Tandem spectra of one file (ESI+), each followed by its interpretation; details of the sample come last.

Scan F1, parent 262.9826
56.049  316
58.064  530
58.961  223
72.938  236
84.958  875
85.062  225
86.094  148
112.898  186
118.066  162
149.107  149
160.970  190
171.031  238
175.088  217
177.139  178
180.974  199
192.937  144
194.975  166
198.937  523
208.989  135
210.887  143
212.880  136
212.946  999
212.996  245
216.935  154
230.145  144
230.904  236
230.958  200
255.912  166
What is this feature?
Fragments with one fitting formula: 58.064 C3H8N+, 56.049 C3H6N+. RT 4.5 min.

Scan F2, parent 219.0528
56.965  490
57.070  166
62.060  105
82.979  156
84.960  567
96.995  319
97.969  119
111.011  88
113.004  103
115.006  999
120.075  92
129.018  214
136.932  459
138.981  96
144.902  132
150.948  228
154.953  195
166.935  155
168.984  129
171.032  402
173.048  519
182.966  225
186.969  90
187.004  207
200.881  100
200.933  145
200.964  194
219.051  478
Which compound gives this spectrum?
Precursor loses CH2O2 to 173.048. Fragments with one fitting formula: 62.060 C2H8NO+, 57.070 C4H9+. RT 4.8 min.

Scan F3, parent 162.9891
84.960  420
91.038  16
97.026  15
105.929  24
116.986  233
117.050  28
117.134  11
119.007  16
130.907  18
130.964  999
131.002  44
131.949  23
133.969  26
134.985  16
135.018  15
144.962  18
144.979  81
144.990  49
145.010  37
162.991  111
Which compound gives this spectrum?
Reads as inorganic or metal-containing ion. RT 4.6 min.

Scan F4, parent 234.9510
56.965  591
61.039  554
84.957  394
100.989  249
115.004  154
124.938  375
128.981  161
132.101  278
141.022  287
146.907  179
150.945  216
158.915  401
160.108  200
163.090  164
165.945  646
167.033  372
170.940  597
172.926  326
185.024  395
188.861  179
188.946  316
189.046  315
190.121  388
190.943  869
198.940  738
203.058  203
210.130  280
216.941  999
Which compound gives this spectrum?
Precursor loses H2O to 216.941, CH2O2 to 188.946. RT 5.6 min.

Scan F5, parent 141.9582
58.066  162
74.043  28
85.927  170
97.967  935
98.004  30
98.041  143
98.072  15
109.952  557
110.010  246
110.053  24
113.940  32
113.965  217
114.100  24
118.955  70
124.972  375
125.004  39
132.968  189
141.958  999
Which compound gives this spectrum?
Precursor loses CO2 to 97.967. RT 4.2 min.

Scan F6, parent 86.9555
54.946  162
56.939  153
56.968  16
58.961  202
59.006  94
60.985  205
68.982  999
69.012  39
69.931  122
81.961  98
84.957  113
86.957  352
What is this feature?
Reads as inorganic or metal-containing ion. RT 5.0 min.

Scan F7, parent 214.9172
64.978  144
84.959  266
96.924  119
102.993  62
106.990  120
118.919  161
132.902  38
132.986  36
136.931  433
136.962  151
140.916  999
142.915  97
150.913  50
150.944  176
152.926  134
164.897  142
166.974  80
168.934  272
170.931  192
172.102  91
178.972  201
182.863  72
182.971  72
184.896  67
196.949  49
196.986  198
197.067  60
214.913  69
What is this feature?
Reads as inorganic or metal-containing ion. This scan alone may not settle the call. RT 4.7 min.

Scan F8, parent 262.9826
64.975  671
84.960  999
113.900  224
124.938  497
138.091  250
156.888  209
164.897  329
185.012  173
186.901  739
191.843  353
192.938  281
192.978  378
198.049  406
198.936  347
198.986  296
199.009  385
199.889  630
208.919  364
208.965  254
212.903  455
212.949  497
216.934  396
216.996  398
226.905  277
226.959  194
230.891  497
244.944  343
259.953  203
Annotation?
No annotation. RT 5.3 min.

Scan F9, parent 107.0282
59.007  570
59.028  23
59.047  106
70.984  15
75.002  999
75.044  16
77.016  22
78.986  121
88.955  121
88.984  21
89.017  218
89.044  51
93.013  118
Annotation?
Precursor loses H2O to 89.017, CH4O to 75.002. RT 4.8 min.

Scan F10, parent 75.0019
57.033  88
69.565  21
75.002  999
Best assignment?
Tentative composition CH3N2S+. This ion alone may not settle the call. RT 5.0 min.

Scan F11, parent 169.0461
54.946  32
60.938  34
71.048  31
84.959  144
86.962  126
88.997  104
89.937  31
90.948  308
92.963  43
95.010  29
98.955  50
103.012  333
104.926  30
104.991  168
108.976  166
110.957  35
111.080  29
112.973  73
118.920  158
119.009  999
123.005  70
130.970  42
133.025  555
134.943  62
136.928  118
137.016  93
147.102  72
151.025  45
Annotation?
Precursor loses 2 H2O to 133.025. RT 4.8 min.

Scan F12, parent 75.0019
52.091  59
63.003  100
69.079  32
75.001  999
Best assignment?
Tentative composition CH3N2S+. This ion alone may not settle the call. RT 5.5 min.

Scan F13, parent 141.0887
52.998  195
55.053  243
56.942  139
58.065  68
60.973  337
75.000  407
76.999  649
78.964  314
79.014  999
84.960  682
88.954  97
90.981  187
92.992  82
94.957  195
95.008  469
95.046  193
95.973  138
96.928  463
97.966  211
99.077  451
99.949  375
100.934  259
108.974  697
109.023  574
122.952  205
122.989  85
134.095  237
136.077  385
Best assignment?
Precursor loses C2H2O to 99.077, C2H6O to 95.046. Fragments with one fitting formula: 55.053 C4H7+. RT 4.0 min.

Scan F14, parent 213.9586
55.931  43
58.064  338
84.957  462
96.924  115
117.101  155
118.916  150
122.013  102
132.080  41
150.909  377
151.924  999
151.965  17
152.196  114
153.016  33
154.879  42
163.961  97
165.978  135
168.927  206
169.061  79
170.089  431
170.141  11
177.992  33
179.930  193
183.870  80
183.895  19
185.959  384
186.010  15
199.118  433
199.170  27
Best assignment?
Unassigned. RT 5.0 min.

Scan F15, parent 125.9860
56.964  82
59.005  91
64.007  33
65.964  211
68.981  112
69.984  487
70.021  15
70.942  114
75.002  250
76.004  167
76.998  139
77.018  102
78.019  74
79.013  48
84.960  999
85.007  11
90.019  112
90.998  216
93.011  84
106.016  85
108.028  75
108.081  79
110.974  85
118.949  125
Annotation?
Precursor loses C2H4O2 to 65.964. RT 4.6 min.

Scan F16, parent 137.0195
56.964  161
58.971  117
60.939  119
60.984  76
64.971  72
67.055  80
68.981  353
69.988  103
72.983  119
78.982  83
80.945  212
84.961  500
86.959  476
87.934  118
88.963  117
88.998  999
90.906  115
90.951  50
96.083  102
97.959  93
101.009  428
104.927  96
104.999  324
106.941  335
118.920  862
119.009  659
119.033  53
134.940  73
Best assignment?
Reads as inorganic or metal-containing ion. RT 5.4 min.

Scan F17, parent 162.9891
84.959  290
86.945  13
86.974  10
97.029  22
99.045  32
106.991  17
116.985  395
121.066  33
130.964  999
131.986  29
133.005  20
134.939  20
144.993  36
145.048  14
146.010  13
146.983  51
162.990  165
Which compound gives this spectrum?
Reads as inorganic or metal-containing ion. RT 5.6 min.

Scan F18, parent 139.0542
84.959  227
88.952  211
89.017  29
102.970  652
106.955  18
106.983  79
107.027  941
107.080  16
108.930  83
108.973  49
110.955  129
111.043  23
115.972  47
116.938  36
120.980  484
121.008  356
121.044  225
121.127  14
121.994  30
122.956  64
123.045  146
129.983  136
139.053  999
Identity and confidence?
Precursor loses H2O to 121.044, CH4O to 107.027. RT 5.5 min.

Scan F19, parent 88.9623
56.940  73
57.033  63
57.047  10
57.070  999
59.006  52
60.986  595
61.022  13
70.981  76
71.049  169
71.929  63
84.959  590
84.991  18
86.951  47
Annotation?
Reads as inorganic or metal-containing ion. RT 5.6 min.

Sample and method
Mass spectrometer: 6545 Q-TOF LC/MS
Run type: blank
Dataset: Untargeted metabolomics of mice BALF (treatment of ARDS with EVs)
Accession: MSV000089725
